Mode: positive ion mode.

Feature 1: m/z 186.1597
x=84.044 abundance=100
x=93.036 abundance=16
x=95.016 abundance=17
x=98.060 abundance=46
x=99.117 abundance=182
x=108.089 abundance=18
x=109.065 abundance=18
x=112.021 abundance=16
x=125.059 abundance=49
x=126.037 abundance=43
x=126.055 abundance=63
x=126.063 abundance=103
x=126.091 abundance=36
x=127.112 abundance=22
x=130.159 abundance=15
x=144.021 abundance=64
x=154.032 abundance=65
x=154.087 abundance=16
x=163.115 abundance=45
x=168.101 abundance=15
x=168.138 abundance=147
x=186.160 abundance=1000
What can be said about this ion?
Low-mass fragments fit 130.159 C8H20N+, 127.112 C8H15O+, 126.091 C7H12NO+, 99.117 C7H15+, 98.060 C5H8NO+, 84.044 C4H6NO+. Commonly read as 84.044 (glutamate or glutamine fragment), though other structures fit. Retention time: 333 s.

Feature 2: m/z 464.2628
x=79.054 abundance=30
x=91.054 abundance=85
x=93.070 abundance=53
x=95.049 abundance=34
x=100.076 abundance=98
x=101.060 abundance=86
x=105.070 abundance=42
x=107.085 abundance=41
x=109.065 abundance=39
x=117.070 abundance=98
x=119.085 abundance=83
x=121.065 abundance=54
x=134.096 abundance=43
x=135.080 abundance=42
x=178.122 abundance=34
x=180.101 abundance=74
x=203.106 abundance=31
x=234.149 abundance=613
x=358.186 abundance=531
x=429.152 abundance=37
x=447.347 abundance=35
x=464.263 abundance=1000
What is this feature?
Low-mass fragments fit 135.080 C9H11O+, 134.096 C9H12N+, 121.065 C8H9O+, 119.085 C9H11+, 117.070 C9H9+, 109.065 C7H9O+, 107.085 C8H11+, 105.070 C8H9+, 101.060 C5H9O2+, 100.076 C5H10NO+, 95.049 C6H7O+, 93.070 C7H9+, 91.054 C7H7+. Retention time: 332 s.

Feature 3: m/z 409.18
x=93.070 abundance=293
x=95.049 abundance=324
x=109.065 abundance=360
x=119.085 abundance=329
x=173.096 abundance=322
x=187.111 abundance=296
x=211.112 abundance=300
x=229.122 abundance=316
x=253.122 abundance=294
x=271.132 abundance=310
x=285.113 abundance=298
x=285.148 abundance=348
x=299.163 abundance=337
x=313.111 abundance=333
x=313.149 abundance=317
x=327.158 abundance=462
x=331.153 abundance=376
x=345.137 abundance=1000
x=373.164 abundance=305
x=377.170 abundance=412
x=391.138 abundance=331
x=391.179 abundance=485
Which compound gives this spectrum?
Low-mass fragments fit 119.085 C9H11+, 109.065 C7H9O+, 95.049 C6H7O+, 93.070 C7H9+. Retention time: 347 s.

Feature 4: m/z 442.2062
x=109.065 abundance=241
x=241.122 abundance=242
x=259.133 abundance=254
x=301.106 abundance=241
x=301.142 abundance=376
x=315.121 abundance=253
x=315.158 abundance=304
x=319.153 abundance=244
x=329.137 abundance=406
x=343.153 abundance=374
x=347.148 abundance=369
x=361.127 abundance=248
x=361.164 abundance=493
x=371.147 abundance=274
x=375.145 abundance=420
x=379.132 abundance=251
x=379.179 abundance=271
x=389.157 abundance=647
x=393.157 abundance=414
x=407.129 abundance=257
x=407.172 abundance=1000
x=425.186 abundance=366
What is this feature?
Low-mass fragments fit 109.065 C7H9O+. Retention time: 346 s.

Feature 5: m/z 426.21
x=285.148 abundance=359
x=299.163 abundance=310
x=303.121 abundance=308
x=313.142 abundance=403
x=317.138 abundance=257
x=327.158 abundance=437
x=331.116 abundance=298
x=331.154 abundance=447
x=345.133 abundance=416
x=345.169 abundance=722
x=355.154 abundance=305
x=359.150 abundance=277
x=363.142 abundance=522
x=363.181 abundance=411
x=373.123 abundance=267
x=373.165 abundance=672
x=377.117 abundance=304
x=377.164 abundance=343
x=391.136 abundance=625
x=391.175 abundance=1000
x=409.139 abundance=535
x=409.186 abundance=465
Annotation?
Unassigned. Retention time: 351 s.

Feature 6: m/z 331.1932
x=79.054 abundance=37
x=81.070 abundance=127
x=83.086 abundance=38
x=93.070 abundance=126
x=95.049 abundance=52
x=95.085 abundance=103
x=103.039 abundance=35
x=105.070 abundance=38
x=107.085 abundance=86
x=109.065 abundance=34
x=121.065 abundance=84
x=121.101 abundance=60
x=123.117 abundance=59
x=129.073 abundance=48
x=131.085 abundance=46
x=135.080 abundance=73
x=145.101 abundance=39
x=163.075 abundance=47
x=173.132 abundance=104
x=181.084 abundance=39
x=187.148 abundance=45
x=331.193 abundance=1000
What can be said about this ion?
Low-mass fragments fit 173.132 C13H17+, 131.085 C10H11+, 123.117 C9H15+, 121.101 C9H13+, 121.065 C8H9O+, 109.065 C7H9O+, 107.085 C8H11+, 105.070 C8H9+, 103.039 C4H7O3+, 95.085 C7H11+, 95.049 C6H7O+, 93.070 C7H9+, 83.086 C6H11+, 81.070 C6H9+, 79.054 C6H7+. Retention time: 324 s.

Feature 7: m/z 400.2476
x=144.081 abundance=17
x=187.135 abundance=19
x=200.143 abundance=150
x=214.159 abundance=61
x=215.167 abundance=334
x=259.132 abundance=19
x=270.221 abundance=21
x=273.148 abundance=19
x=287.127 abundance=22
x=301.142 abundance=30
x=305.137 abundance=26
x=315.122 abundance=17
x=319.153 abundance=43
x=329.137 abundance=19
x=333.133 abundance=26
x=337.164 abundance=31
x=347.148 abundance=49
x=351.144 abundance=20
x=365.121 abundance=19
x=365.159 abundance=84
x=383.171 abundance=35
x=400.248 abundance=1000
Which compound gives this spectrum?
No confident match or formula. Retention time: 341 s.

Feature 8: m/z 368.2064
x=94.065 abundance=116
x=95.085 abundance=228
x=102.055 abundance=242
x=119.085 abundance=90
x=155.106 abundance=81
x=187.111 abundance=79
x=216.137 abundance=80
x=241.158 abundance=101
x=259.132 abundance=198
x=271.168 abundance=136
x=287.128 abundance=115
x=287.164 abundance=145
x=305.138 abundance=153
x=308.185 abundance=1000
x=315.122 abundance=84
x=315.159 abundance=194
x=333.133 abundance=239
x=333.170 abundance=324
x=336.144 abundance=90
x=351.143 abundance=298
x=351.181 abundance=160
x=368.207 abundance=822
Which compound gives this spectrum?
Low-mass fragments fit 155.106 C9H15O2+, 119.085 C9H11+, 102.055 C4H8NO2+, 95.085 C7H11+, 94.065 C6H8N+. Retention time: 347 s.

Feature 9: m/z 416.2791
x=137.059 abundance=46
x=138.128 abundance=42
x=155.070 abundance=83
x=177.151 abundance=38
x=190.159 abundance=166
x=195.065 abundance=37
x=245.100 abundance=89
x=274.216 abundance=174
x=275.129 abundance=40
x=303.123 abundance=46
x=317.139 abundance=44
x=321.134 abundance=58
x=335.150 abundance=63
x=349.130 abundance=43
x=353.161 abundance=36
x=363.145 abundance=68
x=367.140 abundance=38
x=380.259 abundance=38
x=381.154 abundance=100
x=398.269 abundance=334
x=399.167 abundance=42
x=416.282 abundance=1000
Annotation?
Low-mass fragments fit 155.070 C8H11O3+, 138.128 C9H16N+. Retention time: 326 s.

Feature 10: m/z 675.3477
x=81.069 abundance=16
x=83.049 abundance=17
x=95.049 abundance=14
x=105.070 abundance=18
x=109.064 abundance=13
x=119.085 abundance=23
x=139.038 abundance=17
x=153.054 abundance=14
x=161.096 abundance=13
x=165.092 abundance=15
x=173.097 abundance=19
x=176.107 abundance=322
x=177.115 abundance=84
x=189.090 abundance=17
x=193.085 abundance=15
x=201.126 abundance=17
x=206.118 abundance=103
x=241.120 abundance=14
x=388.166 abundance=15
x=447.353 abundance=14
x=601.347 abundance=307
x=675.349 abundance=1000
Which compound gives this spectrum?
Low-mass fragments fit 139.038 C7H7O3+, 119.085 C9H11+, 105.070 C8H9+, 83.049 C5H7O+. Retention time: 341 s.

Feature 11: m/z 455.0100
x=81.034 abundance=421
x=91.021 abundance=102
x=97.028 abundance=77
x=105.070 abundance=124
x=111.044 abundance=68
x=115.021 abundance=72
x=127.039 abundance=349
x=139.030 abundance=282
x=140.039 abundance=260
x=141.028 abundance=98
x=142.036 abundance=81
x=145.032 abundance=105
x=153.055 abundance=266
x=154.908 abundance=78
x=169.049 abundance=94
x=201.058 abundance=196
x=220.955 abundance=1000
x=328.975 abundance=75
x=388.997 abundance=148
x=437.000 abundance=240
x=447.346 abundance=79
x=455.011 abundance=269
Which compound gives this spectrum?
Low-mass fragments fit 169.049 C8H9O4+, 153.055 C8H9O3+, 127.039 C6H7O3+, 111.044 C6H7O2+, 105.070 C8H9+, 97.028 C5H5O2+, 81.034 C5H5O+. Retention time: 324 s.

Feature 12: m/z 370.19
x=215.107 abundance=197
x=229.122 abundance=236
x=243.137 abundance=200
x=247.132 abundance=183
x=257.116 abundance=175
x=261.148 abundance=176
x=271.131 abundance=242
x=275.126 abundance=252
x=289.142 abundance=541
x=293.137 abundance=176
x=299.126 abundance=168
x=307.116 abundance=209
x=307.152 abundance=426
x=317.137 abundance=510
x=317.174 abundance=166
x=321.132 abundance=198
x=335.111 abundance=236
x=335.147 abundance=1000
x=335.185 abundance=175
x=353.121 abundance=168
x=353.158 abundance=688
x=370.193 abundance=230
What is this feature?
Likely calcium adduct ion: CaC17H32NO5+. Estimated probability 0.62. Retention time: 336 s.

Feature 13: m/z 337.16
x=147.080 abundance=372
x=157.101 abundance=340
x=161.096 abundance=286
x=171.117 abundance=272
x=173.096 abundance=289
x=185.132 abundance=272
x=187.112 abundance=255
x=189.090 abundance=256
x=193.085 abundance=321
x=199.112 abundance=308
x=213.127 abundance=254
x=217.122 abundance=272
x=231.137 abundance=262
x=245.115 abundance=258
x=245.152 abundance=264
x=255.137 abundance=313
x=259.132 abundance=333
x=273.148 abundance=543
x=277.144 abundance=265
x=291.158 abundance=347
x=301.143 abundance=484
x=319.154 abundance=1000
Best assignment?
Likely calcium adduct ion: CaC13H31NO4S+. Estimated probability 0.70. Retention time: 334 s.

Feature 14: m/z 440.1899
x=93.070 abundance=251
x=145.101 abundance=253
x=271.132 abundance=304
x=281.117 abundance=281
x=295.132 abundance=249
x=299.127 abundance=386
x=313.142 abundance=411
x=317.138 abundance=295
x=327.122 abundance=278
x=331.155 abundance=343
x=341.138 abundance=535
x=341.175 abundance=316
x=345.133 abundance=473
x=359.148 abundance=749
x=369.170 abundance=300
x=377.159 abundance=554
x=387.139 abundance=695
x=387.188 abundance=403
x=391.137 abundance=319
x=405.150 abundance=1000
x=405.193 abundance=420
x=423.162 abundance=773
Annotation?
Low-mass fragments fit 93.070 C7H9+. Retention time: 321 s.

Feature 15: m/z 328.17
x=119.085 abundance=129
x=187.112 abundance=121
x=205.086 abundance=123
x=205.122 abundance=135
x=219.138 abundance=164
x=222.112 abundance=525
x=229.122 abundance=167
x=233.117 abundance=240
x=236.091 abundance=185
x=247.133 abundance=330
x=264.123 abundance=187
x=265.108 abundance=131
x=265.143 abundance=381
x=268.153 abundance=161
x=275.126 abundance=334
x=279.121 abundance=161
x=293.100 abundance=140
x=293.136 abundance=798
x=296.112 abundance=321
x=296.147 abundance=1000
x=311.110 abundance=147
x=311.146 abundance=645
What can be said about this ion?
Low-mass fragments fit 119.085 C9H11+. Retention time: 326 s.

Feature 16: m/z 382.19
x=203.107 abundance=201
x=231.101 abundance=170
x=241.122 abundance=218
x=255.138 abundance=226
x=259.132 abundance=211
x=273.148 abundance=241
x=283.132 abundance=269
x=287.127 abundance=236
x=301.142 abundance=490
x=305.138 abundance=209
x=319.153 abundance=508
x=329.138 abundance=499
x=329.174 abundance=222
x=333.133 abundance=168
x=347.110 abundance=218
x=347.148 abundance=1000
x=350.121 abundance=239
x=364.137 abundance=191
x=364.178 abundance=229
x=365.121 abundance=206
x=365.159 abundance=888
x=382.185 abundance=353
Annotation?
Reads as metal adduct ion. Estimated probability 0.83. Retention time: 329 s.

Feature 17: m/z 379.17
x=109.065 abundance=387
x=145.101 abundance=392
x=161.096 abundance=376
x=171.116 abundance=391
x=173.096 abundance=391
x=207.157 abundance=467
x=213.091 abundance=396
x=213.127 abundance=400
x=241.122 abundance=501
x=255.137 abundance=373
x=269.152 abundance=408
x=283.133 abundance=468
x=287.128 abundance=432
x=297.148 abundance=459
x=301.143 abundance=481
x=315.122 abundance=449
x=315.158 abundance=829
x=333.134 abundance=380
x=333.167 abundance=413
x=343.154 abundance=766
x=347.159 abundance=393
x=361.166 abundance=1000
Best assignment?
Likely calcium adduct ion: CaC15H33NO5S+. Estimated probability 0.60. Retention time: 332 s.

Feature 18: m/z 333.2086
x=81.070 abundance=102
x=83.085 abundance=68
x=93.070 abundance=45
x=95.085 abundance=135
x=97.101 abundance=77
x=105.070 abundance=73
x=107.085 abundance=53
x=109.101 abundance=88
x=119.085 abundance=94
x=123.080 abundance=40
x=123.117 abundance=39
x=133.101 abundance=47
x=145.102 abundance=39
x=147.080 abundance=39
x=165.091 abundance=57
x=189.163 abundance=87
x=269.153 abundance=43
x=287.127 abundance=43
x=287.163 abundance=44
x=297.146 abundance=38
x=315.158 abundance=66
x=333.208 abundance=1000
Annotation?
Low-mass fragments fit 123.117 C9H15+, 123.080 C8H11O+, 119.085 C9H11+, 109.101 C8H13+, 107.085 C8H11+, 105.070 C8H9+, 97.101 C7H13+, 95.085 C7H11+, 93.070 C7H9+, 83.085 C6H11+, 81.070 C6H9+. Retention time: 350 s.

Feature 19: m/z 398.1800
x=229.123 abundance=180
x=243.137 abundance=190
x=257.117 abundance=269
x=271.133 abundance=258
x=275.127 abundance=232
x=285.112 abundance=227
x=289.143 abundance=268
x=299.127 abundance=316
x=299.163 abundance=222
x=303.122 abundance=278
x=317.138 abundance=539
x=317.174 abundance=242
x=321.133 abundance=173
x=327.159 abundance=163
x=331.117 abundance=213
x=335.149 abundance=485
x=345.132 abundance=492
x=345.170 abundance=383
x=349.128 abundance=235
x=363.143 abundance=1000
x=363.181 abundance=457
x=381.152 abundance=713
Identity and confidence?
Unassigned. Retention time: 328 s.

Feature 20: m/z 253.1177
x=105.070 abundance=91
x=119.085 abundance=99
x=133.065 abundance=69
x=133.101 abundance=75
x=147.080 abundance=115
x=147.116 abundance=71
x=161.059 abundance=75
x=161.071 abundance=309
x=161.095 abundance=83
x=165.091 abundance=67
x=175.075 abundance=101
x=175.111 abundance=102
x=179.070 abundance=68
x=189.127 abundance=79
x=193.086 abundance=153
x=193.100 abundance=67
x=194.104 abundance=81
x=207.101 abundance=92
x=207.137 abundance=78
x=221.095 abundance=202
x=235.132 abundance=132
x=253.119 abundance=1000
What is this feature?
Low-mass fragments fit 147.116 C11H15+, 119.085 C9H11+, 105.070 C8H9+. Retention time: 337 s.

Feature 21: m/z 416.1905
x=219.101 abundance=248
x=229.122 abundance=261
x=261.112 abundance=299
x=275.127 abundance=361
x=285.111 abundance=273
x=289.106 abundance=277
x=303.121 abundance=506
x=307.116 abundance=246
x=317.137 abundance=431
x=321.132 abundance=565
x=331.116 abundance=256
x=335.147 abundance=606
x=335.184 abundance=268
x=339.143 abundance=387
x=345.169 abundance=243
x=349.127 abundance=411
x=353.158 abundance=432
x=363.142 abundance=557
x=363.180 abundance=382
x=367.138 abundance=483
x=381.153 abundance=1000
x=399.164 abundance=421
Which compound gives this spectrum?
Unassigned. Retention time: 338 s.

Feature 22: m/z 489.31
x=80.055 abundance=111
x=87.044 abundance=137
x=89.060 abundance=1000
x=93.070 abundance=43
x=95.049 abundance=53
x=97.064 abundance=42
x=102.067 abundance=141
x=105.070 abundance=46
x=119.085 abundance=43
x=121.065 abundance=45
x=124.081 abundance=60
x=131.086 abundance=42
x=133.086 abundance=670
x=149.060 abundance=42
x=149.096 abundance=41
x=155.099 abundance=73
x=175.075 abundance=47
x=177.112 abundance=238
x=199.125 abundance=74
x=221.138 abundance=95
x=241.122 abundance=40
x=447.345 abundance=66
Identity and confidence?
Low-mass fragments fit 95.049 C6H7O+, 89.060 C4H9O2+, 87.044 C4H7O2+. Commonly read as 89.060 (polyethylene glycol unit), though other structures fit. Retention time: 326 s.
